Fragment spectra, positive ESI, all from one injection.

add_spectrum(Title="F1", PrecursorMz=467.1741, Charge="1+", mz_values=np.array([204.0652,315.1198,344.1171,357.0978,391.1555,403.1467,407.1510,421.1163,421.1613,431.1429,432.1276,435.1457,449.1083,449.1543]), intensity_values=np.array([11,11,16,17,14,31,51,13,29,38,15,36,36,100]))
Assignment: Neutral losses: CH4O to 435.1457, C2H4O2 to 407.1510. Formula: undetermined. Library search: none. Elutes at 152 s.

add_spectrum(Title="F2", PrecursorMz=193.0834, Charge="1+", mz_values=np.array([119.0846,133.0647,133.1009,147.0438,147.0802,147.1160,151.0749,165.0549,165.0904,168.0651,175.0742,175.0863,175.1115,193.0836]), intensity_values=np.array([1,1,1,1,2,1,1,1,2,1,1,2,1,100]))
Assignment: Ion formula probably C9H14NaO3+. May be an in-source fragment. Elutes at 168 s.

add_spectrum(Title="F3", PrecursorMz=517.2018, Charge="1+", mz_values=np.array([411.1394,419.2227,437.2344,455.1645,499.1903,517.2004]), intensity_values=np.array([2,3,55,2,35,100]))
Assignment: C18H39NaO13P+; most likely C18H39O13P as [M+Na]+. No structure assigned. Elutes at 174 s.
Peak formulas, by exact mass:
m/z 411.1394 C16H28O10P+
m/z 419.2227 C18H36NaO9+
m/z 437.2344 C18H38NaO10+
m/z 499.1903 C18H37NaO12P+
m/z 517.2004 C18H39NaO13P+ (precursor)
Possible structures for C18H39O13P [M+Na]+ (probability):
O=P(O)(O)OCCOCCOCCOCCOCCOCCOCCOCCOCCO (in silico): 0.16
something else: 0.84

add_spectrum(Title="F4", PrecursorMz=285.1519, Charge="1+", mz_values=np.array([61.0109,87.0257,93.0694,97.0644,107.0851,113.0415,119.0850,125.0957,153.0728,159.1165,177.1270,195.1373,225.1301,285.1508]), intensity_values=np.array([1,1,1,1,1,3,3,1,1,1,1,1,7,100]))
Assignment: Neutral losses: C2H4O2 to 225.1301. Tentative formulas, best first: C15H25O3S+ (score 0.79, explains 88%). If C15H25O3S+: fragment formulas: 225.1301 C13H21OS+, 195.1373 C12H19O2+, 177.1270 C12H17O+, 159.1165 C12H15+, 153.0728 C9H13S+, 125.0957 C8H13O+, 119.0850 C9H11+, 113.0415 C6H9S+, 107.0851 C8H11+, 97.0644 C6H9O+, 93.0694 C7H9+, 87.0257 C4H7S+, 61.0109 C2H5S+. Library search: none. Elutes at 179 s.

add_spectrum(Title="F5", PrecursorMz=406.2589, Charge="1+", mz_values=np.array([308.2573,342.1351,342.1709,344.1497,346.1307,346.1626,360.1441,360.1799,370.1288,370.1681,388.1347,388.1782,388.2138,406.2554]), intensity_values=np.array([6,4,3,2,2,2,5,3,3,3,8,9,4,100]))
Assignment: Formula: undetermined. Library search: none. Elutes at 246 s.

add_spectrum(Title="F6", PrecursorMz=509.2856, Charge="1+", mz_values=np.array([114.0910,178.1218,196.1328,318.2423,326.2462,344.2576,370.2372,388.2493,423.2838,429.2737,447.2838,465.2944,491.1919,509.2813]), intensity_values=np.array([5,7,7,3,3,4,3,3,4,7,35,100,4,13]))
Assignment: Ion formula probably C26H41N2O8+. Elutes at 265 s.
Peak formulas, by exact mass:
m/z 114.0910 C6H12NO+
m/z 178.1218 C11H16NO+
m/z 196.1328 C11H18NO2+
m/z 344.2576 C22H34NO2+
m/z 423.2838 C23H39N2O5+
m/z 429.2737 C25H37N2O4+
m/z 447.2838 C25H39N2O5+
m/z 465.2944 C25H41N2O6+
m/z 509.2813 C26H41N2O8+ (precursor)

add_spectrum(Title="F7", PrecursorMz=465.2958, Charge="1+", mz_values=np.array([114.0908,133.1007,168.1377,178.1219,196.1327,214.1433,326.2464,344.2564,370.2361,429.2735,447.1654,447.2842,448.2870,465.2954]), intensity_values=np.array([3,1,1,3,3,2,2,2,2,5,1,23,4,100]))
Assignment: Composition C25H41N2O6+; not identified further. A better scan would help confirm this. Elutes at 270 s.
Peak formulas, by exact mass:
m/z 114.0908 C6H12NO+
m/z 133.1007 C10H13+
m/z 168.1377 C10H18NO+
m/z 178.1219 C11H16NO+
m/z 196.1327 C11H18NO2+
m/z 214.1433 C11H20NO3+
m/z 326.2464 C22H32NO+
m/z 344.2564 C22H34NO2+
m/z 370.2361 C23H32NO3+
m/z 429.2735 C25H37N2O4+
m/z 447.2842 C25H39N2O5+
m/z 465.2954 C25H41N2O6+ (precursor)

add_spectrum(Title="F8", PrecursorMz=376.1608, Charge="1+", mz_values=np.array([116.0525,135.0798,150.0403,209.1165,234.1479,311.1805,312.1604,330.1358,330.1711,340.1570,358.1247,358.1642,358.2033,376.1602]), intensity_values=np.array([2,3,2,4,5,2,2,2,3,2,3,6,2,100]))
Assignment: Small ions: 135.0798 C9H11O+. Formula: undetermined. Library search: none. Elutes at 284 s.

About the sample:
Source given for the study: environmental samples
Instrument: LTQ Orbitrap Elite
Material: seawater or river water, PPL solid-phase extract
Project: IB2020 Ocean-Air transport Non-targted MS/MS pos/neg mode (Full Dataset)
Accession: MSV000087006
